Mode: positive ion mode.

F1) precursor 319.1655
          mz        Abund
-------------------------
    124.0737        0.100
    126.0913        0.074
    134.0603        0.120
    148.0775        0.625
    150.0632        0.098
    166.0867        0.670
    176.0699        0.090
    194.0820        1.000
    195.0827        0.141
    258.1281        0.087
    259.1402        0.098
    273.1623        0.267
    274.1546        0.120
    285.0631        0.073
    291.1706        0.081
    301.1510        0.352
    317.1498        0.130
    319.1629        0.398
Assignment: Ion formula probably C17H23N2O4+. This scan alone may not settle the call. (p = 0.82). Retention 197 s.
Peak assignments: 126.0913 = C7H12NO+; 134.0603 = C8H8NO+; 166.0867 = C9H12NO2+; 176.0699 = C10H10NO2+; 194.0820 = C10H12NO3+; 291.1706 = C16H23N2O3+; 319.1629 = C17H23N2O4+ precursor

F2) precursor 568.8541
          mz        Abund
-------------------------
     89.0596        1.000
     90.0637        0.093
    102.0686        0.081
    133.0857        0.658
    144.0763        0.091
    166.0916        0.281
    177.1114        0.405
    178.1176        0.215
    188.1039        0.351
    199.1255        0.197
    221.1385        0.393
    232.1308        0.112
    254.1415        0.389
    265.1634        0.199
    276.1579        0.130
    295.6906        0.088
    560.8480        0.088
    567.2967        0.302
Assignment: Small ions: 144.0763 C5H10N3O2+, 89.0596 C4H9O2+. Often a marker: 89.0596 (polyethylene glycol unit); isomers are possible. Retention 205 s.

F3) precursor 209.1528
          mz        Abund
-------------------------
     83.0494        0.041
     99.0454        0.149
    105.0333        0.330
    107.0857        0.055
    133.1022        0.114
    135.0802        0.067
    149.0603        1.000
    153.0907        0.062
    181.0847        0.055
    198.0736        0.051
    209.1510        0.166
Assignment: Composition C13H21O2+; not identified further. This scan alone may not settle the call. Some main peaks are unassigned, so the spectrum may be mixed. Retention 202 s.

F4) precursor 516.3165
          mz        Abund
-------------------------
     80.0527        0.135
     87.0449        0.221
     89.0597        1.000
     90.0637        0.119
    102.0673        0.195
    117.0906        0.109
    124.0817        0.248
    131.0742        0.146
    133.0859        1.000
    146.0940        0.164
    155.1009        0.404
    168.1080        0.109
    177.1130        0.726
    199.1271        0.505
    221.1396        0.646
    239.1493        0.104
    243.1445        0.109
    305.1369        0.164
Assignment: Ion formula probably C26H46NO9+. This scan alone may not settle the call. (p = 0.86). Retention 201 s.
Peak assignments: 87.0449 = C4H7O2+; 89.0597 = C4H9O2+; 117.0906 = C6H13O2+; 133.0859 = C6H13O3+; 177.1130 = C8H17O4+; 239.1493 = C10H23O6+

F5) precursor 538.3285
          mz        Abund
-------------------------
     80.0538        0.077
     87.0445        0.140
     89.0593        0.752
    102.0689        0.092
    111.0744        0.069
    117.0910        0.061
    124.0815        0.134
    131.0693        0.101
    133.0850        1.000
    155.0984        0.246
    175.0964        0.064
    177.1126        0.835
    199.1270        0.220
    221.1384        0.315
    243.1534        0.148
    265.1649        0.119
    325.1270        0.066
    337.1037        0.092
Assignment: Small ions: 117.0910 C6H13O2+, 89.0593 C4H9O2+, 87.0445 C4H7O2+. Often a marker: 89.0593 (polyethylene glycol unit); isomers are possible. Retention 202 s.

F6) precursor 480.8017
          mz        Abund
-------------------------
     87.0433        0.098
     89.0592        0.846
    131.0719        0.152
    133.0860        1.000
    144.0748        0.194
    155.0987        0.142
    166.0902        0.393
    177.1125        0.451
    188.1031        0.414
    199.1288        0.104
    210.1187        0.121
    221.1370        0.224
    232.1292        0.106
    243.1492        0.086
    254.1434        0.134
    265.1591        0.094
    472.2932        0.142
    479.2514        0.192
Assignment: Small ions: 133.0860 C6H13O3+, 89.0592 C4H9O2+, 87.0433 C4H7O2+. Often a marker: 133.0860 (polyethylene glycol unit), 89.0592 (polyethylene glycol unit); isomers are possible. Retention 196 s.

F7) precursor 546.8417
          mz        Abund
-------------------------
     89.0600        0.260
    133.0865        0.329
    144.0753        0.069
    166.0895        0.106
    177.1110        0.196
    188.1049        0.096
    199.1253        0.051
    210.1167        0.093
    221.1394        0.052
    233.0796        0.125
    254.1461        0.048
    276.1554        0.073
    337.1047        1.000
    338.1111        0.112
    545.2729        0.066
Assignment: Small ions: 133.0865 C6H13O3+, 89.0600 C4H9O2+. Often a marker: 133.0865 (polyethylene glycol unit), 89.0600 (polyethylene glycol unit); isomers are possible. Retention 203 s.

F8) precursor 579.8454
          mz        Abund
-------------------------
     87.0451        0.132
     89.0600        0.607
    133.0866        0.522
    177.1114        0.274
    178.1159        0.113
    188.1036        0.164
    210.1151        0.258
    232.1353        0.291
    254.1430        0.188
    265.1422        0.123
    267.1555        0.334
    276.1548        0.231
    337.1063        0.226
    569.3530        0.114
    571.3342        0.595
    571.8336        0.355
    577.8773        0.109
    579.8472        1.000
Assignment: Small ions: 133.0866 C6H13O3+, 89.0600 C4H9O2+. Often a marker: 133.0866 (polyethylene glycol unit), 89.0600 (polyethylene glycol unit); isomers are possible. Retention 204 s.

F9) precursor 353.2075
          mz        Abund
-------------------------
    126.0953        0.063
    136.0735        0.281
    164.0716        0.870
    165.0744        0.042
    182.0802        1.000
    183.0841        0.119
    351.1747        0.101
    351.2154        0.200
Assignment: Ion formula probably C18H29N2O5+. This scan alone may not settle the call. Retention 202 s.

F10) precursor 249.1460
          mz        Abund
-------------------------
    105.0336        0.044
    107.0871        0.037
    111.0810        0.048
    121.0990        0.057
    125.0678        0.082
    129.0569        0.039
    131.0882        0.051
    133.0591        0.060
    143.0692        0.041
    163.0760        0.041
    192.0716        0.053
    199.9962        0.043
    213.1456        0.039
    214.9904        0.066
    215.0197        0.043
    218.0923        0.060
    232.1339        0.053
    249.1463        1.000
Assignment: Ion formula probably C13H22NaO3+. Retention 202 s.

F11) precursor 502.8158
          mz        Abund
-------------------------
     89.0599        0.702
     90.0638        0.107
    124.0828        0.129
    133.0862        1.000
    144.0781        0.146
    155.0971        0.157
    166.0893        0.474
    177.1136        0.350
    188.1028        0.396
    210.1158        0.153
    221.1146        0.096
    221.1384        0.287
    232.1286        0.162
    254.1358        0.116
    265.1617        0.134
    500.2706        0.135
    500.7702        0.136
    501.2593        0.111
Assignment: Small ions: 133.0862 C6H13O3+, 89.0599 C4H9O2+. Often a marker: 133.0862 (polyethylene glycol unit), 89.0599 (polyethylene glycol unit); isomers are possible. Retention 198 s.

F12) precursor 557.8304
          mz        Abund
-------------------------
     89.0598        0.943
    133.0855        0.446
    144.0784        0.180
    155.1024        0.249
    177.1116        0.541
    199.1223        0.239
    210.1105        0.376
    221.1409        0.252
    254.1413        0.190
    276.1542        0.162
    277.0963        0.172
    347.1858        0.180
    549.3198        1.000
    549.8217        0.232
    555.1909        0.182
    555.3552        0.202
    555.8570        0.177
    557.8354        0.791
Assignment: Small ions: 89.0598 C4H9O2+. Often a marker: 89.0598 (polyethylene glycol unit); isomers are possible. Retention 203 s.

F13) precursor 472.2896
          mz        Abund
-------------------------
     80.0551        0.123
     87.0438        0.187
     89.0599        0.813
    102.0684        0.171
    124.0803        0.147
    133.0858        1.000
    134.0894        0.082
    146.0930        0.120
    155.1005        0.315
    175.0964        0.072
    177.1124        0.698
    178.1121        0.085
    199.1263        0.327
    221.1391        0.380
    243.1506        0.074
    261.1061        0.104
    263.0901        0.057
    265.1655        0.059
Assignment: Composition C24H42NO8+; not identified further. This scan alone may not settle the call. (p = 0.91). Retention 195 s.
Peak assignments: 87.0438 = C4H7O2+; 89.0599 = C4H9O2+; 133.0858 = C6H13O3+; 175.0964 = C8H15O4+; 177.1124 = C8H17O4+; 221.1391 = C10H21O5+; 265.1655 = C12H25O6+

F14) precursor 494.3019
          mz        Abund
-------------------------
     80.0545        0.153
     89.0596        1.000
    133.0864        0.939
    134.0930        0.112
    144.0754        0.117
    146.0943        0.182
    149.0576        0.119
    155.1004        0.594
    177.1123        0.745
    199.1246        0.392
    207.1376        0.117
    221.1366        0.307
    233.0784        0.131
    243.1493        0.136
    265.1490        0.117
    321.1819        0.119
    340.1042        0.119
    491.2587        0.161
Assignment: Small ions: 133.0864 C6H13O3+, 89.0596 C4H9O2+. Often a marker: 133.0864 (polyethylene glycol unit), 89.0596 (polyethylene glycol unit); isomers are possible. Retention 199 s.

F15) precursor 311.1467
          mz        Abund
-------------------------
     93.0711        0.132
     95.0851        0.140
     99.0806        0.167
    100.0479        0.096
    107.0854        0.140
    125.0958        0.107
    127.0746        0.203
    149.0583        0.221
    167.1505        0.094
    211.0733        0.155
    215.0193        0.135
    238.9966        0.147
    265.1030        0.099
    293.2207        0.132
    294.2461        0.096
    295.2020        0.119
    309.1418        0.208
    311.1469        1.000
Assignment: Ion formula probably C14H24NaO6+. Retention 197 s.

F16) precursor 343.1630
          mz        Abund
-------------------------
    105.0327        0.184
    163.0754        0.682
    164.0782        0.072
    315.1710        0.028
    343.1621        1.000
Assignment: Ion formula probably C17H24N2NaO4+. This scan alone may not settle the call. (p = 0.81). Retention 200 s.
Peak assignments: 105.0327 = C7H5O+; 163.0754 = C10H11O2+; 343.1621 = C17H24N2NaO4+ precursor

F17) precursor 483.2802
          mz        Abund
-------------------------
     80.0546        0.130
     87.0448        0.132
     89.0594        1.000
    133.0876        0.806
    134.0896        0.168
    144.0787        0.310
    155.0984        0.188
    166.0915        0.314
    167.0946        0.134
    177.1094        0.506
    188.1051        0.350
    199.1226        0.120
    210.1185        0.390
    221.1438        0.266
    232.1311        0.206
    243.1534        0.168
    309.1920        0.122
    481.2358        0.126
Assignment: Small ions: 89.0594 C4H9O2+, 87.0448 C4H7O2+. Often a marker: 89.0594 (polyethylene glycol unit); isomers are possible. Retention 196 s.

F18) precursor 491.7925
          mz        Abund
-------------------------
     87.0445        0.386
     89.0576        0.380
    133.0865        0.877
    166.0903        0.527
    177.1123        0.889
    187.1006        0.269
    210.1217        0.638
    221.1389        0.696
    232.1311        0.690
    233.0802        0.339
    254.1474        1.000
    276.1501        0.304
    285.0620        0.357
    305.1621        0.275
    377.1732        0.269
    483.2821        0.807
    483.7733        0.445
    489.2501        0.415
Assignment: Small ions: 133.0865 C6H13O3+, 87.0445 C4H7O2+. Often a marker: 133.0865 (polyethylene glycol unit); isomers are possible. Retention 196 s.

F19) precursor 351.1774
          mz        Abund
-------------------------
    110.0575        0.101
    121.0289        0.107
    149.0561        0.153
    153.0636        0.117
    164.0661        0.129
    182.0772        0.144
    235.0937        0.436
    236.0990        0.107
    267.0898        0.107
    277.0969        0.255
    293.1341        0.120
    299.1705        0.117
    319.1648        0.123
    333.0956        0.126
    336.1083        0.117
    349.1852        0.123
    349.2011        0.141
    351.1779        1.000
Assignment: Ion formula probably C17H28NaO6+. This scan alone may not settle the call. Retention 197 s.

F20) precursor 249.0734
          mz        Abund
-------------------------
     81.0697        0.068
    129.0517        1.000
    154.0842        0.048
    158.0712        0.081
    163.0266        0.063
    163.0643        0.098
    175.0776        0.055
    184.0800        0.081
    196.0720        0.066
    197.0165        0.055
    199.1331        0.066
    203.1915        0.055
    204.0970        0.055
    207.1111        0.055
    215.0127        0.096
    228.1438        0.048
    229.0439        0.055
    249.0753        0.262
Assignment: Ion formula probably C11H14NaO5+. Another ion of the same compound would help confirm this. (p = 0.58). Retention 199 s.
Peak assignments: 81.0697 = C6H9+; 129.0517 = C4H10NaO3+; 249.0753 = C11H14NaO5+ precursor

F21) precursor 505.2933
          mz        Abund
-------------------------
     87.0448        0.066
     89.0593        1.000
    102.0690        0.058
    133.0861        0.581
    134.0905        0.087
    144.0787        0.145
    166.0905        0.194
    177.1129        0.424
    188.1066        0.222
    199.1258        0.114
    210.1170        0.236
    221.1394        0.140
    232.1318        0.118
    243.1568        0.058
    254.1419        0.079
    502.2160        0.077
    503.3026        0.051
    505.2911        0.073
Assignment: Small ions: 133.0861 C6H13O3+, 89.0593 C4H9O2+, 87.0448 C4H7O2+. Often a marker: 133.0861 (polyethylene glycol unit), 89.0593 (polyethylene glycol unit); isomers are possible. Retention 198 s.

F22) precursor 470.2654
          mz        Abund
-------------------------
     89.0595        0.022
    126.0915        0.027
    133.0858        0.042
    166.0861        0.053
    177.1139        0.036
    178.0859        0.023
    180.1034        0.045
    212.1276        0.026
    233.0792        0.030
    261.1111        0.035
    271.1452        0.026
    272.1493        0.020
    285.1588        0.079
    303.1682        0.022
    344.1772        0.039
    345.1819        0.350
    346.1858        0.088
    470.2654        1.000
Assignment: Ion formula probably C26H36N3O5+. May be an in-source fragment. (p = 0.72). Retention 197 s.
Peak assignments: 126.0915 = C7H12NO+; 166.0861 = C9H12NO2+; 178.0859 = C10H12NO2+; 212.1276 = C11H18NO3+; 271.1452 = C16H19N2O2+; 272.1493 = C13H22NO5+; 285.1588 = C17H21N2O2+; 344.1772 = C24H24O2+•; 345.1819 = C19H25N2O4+; 470.2654 = C26H36N3O5+ precursor

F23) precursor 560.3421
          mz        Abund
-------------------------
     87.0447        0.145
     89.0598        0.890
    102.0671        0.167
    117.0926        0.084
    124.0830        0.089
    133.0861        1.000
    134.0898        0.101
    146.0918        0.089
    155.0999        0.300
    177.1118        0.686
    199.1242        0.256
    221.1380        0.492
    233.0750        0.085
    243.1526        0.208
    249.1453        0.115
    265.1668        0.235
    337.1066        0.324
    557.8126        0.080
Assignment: Ion formula probably C28H50NO10+. This scan alone may not settle the call. (p = 0.81). Retention 204 s.
Peak assignments: 87.0447 = C4H7O2+; 89.0598 = C4H9O2+; 133.0861 = C6H13O3+; 177.1118 = C8H17O4+; 221.1380 = C10H21O5+; 265.1668 = C15H23NO3+•

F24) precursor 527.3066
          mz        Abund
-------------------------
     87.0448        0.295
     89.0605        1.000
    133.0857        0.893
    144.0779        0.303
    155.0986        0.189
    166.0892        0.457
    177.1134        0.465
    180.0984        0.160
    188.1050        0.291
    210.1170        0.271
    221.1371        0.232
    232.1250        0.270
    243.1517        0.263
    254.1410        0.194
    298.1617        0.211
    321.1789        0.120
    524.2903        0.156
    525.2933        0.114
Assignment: Ion formula probably C24H47O12+. This scan alone may not settle the call. (p = 0.79). Retention 201 s.
Peak assignments: 87.0448 = C4H7O2+; 89.0605 = C4H9O2+; 133.0857 = C6H13O3+; 232.1250 = C18H16+•

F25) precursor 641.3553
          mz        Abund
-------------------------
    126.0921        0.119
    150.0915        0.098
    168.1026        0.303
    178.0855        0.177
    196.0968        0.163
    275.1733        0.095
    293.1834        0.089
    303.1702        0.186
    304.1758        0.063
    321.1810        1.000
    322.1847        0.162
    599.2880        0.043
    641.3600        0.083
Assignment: Likely formula C17H24N2O4 ([2M+H]+, ion C34H49N4O8+). Another ion of the same compound would help confirm this. (p = 0.72). Retention 200 s.
Peak assignments: 126.0921 = C7H12NO+; 150.0915 = C9H12NO+; 168.1026 = C9H14NO2+; 178.0855 = C10H12NO2+; 196.0968 = C10H14NO3+; 303.1702 = C17H23N2O3+; 321.1810 = C17H25N2O4+; 641.3600 = C34H49N4O8+ precursor

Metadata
Organism or sample type: Homo sapiens
Instrument: maXis
Sample metadata: material: feces
Dataset: Danone fermentation study
Tags: fecal, fermentation, fermented foods
